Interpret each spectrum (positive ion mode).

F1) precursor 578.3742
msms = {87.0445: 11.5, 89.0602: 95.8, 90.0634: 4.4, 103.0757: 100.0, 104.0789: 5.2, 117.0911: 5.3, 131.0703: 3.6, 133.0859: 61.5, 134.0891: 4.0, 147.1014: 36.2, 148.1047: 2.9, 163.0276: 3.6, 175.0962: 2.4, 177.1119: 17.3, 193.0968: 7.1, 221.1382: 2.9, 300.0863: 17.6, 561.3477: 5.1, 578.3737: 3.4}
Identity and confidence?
Likely COCCOCCOCCOCCOCCOCCOCCOCCOCCOCCOCCOCCO (C25H52O13, [M+NH4]+). Class: Organooxygen compounds. RT = 170 s.
Annotated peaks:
  m/z 578.3737 C25H56NO13+ precursor
  m/z 561.3477 C25H53O13+ (loss of NH3)
  m/z 177.1119 C8H17O4+
  m/z 147.1014 C7H15O3+
  m/z 117.0911 C6H13O2+
  m/z 103.0757 C5H11O2+
  m/z 89.0602 C4H9O2+
  m/z 87.0445 C4H7O2+
Ranked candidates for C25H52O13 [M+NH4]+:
  COCCOCCOCCOCCOCCOCCOCCOCCOCCOCCOCCOCCO, p=0.70
  none of these, p=0.30

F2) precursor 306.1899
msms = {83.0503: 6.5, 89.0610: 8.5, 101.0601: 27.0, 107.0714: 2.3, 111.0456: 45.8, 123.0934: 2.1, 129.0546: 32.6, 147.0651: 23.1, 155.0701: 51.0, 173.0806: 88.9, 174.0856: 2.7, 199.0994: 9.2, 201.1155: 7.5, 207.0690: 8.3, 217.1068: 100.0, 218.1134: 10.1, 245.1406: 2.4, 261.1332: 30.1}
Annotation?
Best ion formula, uncertain: C14H28NO6+. The call may need more than this one scan. RT = 163 s.
Annotated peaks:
  m/z 261.1332 C12H21O6+ (loss of C2H7N)
  m/z 217.1068 C10H17O5+ (loss of C4H11NO)
  m/z 147.0651 C6H11O4+
  m/z 129.0546 C6H9O3+
  m/z 101.0601 C5H9O2+
  m/z 83.0503 C5H7O+

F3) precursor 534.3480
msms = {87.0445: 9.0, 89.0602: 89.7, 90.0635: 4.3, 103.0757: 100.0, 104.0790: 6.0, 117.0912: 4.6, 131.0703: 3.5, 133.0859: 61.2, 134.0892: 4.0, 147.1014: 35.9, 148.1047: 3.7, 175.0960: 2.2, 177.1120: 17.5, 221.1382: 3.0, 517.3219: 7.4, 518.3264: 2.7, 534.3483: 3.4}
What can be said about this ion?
Likely COCCOCCOCCOCCOCCOCCOCCOCCOCCOCCOCCO (C23H48O12, [M+NH4]+). Class: Organooxygen compounds. RT = 165 s.
Annotated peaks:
  m/z 534.3483 C23H52NO12+ precursor
  m/z 517.3219 C23H49O12+ (loss of NH3)
  m/z 177.1120 C8H17O4+
  m/z 147.1014 C7H15O3+
  m/z 117.0912 C6H13O2+
  m/z 103.0757 C5H11O2+
  m/z 89.0602 C4H9O2+
  m/z 87.0445 C4H7O2+
Ranked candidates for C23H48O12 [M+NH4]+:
  COCCOCCOCCOCCOCCOCCOCCOCCOCCOCCOCCO, p=0.77
  none of these, p=0.23

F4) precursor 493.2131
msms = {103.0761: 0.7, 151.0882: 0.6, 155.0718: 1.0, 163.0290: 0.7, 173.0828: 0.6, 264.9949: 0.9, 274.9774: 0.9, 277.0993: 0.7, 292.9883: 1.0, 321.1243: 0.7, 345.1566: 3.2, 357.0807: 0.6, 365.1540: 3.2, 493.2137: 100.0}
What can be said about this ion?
Best ion formula, uncertain: C22H34N2NaO9+. Another ion of the same compound would help confirm this. RT = 168 s.
Annotated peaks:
  m/z 493.2137 C22H34N2NaO9+ precursor
  m/z 365.1540 C12H26N2NaO9+
  m/z 321.1243 C19H17N2O3+
  m/z 264.9949 C9H6NaO8+
  m/z 103.0761 C5H11O2+

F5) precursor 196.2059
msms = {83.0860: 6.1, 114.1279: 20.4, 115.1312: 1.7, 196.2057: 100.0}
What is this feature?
Likely N,N-Dicyclohexylmethylamine, CN(C1CCCCC1)C1CCCCC1 (C13H25N, [M+H]+). Class: Organonitrogen compounds. RT = 169 s.
Annotated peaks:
  m/z 196.2057 C13H26N+ precursor
  m/z 114.1279 C7H16N+ (loss of C6H10)
  m/z 83.0860 C6H11+
Ranked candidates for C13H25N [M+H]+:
  N,N-Dicyclohexylmethylamine, CN(C1CCCCC1)C1CCCCC1, p=0.88
  N-hept-6-enylcyclohexanamine, C=CCCCCCNC1CCCCC1, p=0.05
  none of these, p=0.07

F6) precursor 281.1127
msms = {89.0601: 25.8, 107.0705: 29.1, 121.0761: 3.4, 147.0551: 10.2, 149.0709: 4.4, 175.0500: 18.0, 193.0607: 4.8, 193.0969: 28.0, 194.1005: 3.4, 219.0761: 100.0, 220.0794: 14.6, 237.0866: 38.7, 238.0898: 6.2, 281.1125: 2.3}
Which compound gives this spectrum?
Formula candidates: C13H17N2O5+, score 0.85. The first would be C13H16N2O5 as [M+H]+. If C13H17N2O5+: assigned ions: 237.0866 C11H13N2O4+, 219.0761 C11H11N2O3+, 193.0969 C10H13N2O2+, 193.0607 C9H9N2O3+, 175.0500 C9H7N2O2+, 149.0709 C8H9N2O+, 147.0551 C8H7N2O+, 107.0705 C4H11O3+, 89.0601 C4H9O2+. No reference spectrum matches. RT = 167 s

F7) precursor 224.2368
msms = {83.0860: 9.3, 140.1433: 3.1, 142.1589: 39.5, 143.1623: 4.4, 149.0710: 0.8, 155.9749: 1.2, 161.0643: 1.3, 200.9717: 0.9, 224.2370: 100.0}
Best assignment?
Ion C15H30N+, likely [M+H]+ of C15H29N; structure open. Class: Organonitrogen compounds. RT = 165 s.
Annotated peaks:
  m/z 224.2370 C15H30N+ precursor
  m/z 142.1589 C9H20N+ (loss of C6H10)
  m/z 140.1433 C9H18N+ (loss of C6H12)
  m/z 83.0860 C6H11+

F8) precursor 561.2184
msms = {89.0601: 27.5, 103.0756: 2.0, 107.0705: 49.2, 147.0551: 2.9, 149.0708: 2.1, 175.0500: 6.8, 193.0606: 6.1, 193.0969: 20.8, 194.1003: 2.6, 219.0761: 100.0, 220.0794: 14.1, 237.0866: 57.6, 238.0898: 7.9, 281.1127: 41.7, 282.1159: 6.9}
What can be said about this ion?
Low-mass fragments fit 107.0705 C4H11O3+, 89.0601 C4H9O2+. Often a marker: 89.0601 (polyethylene glycol unit); isomers are possible. Formula: undetermined. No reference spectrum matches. RT = 168 s

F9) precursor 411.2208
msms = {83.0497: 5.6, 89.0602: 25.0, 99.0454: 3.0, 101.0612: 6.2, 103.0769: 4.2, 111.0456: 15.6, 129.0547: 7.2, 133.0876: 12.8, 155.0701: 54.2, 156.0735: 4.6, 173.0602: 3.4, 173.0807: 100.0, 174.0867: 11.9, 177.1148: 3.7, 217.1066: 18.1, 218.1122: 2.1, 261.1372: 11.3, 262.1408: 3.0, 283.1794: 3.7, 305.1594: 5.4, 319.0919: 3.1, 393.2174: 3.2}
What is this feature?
Tentatively O=C(O)CCCCC(=O)OCCOCCOCCOCCOCCOCCO or a related isomer (C18H34O10, [M+H]+). RT = 163 s.
Annotated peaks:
  m/z 305.1594 C14H25O7+
  m/z 217.1066 C10H17O5+
  m/z 129.0547 C6H9O3+
  m/z 89.0602 C4H9O2+
  m/z 83.0497 C5H7O+
Ranked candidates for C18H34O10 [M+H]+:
  O=C(O)CCCCC(=O)OCCOCCOCCOCCOCCOCCO, p=0.37
  bis[2-[2-(2-hydroxyethoxy)ethoxy]ethyl] hexanedioate, O=C(CCCCC(=O)OCCOCCOCCO)OCCOCCOCCO, p=0.14
  none of these, p=0.49

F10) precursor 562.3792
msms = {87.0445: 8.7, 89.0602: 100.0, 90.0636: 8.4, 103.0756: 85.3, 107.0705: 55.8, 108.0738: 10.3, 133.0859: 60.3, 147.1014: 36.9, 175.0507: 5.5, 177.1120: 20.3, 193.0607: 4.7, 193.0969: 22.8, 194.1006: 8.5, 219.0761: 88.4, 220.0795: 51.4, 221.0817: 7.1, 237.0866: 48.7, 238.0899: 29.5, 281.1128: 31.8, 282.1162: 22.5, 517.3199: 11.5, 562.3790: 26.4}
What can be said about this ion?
Best ion formula, uncertain: C25H56NO12+. RT = 165 s.
Annotated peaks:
  m/z 562.3790 C25H56NO12+ precursor
  m/z 177.1120 C8H17O4+
  m/z 147.1014 C7H15O3+
  m/z 107.0705 C4H11O3+
  m/z 103.0756 C5H11O2+
  m/z 89.0602 C4H9O2+
  m/z 87.0445 C4H7O2+

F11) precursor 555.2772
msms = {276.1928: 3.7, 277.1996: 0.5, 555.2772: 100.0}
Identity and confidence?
Tentatively COCCOCCOCCOCCOCCOCCOCCOCCOCCOCCOCCO (C23H48O12, [M+K]+). Class: Organooxygen compounds. Another ion of the same compound would help confirm this. RT = 166 s

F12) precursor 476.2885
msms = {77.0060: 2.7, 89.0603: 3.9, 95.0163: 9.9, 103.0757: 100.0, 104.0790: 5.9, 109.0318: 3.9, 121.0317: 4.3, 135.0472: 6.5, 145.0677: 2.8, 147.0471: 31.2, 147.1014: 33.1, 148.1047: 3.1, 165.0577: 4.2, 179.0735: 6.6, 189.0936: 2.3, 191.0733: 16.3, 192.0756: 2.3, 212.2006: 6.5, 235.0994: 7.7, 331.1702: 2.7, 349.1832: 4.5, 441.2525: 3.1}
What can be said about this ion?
Best ion formula, uncertain: C20H46NO9S+. RT = 170 s.
Annotated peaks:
  m/z 235.0994 C10H19O4S+
  m/z 212.2006 C13H26NO+
  m/z 147.1014 C7H15O3+
  m/z 147.0471 C6H11O2S+
  m/z 135.0472 C5H11O2S+
  m/z 121.0317 C4H9O2S+
  m/z 103.0757 C5H11O2+
  m/z 95.0163 C2H7O2S+

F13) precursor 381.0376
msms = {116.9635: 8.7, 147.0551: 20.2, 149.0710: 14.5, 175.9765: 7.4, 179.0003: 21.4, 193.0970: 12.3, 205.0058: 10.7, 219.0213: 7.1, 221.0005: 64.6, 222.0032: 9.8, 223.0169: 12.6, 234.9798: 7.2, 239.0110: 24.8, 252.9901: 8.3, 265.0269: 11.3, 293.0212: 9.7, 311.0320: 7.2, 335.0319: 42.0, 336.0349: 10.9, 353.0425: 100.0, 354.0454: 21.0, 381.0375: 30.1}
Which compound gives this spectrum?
Reads as metal adduct ion. RT = 167 s

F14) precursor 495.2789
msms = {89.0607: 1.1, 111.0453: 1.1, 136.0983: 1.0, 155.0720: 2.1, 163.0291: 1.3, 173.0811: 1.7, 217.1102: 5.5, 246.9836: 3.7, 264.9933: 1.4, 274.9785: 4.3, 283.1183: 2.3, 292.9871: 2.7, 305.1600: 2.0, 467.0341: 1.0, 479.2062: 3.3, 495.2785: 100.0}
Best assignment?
Ion formula C21H44NaO11+; adduct and structure open. Another ion of the same compound would help confirm this. RT = 165 s

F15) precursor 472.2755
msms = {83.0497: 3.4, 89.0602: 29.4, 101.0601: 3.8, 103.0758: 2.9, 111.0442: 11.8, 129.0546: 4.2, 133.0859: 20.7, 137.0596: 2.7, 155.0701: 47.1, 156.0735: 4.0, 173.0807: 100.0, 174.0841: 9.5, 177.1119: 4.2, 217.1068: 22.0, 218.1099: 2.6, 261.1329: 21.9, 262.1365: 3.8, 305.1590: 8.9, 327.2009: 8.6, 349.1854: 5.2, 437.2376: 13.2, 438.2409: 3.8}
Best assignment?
Tentatively O=C(O)CCCCC(=O)OCCOCCOCCOCCOCCOCCOCCO or a related isomer (C20H38O11, [M+NH4]+). RT = 169 s.
Annotated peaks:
  m/z 437.2376 C20H37O10+ (loss of H2O + NH3)
  m/z 327.2009 C14H31O8+
  m/z 217.1068 C10H17O5+
  m/z 177.1119 C8H17O4+
  m/z 129.0546 C6H9O3+
  m/z 111.0442 C6H7O2+
  m/z 89.0602 C4H9O2+
Ranked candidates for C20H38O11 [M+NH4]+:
  O=C(O)CCCCC(=O)OCCOCCOCCOCCOCCOCCOCCO, p=0.42
  none of these, p=0.58

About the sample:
Sample origin: Homo sapiens
MS platform: Q Exactive
Study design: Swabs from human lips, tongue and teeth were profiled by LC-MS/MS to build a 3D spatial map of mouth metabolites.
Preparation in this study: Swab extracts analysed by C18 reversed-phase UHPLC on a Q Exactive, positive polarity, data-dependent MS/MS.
Method: C18 RP-UHPLC, Q Exactive, positive mode
Material: mouth swab
Project: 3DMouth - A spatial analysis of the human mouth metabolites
